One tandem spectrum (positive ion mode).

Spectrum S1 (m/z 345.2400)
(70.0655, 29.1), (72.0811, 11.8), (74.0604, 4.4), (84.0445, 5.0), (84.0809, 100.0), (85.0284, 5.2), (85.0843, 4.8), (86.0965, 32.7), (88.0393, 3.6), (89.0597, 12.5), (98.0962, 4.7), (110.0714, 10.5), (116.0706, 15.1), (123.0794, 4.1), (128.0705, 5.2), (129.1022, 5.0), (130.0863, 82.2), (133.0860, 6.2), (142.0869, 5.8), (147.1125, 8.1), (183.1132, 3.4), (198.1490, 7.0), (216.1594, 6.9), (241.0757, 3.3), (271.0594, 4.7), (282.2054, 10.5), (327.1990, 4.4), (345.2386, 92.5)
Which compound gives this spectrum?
Best ion formula, uncertain: C17H33N2O5+. This scan alone may not settle the call. (p = 0.62). Elutes at 1.9 min.
Annotated peaks: 70.0655 C4H8N+; 72.0811 C4H10N+; 74.0604 C3H8NO+; 84.0445 C4H6NO+; 84.0809 C5H10N+; 85.0284 C4H5O2+; 86.0965 C5H12N+; 98.0962 C6H12N+; 116.0706 C5H10NO2+; 123.0794 C8H11O+; 128.0705 C6H10NO2+; 129.1022 C6H13N2O+; 130.0863 C6H12NO2+; 142.0869 C7H12NO2+; 147.1125 C6H15N2O2+; 198.1490 C11H20NO2+; 216.1594 C11H22NO3+; 282.2054 C16H28NO3+; 345.2386 C17H33N2O5+ precursor

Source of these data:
Sample origin: Mus musculus
Mass spectrometer: Q Exactive
Preparation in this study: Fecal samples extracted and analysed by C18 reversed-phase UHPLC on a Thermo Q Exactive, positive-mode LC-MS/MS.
Medium: regular chow diet
Material: feces
Time: before sleep disruption
Treatment: control (no sleep disruption)
Latitude and longitude as deposited: 42.06 N, 87.67 W
Strain: C57BL/6N
Method: C18 RP UHPLC, Q Exactive, positive mode
Data set: ONR MouseStudy
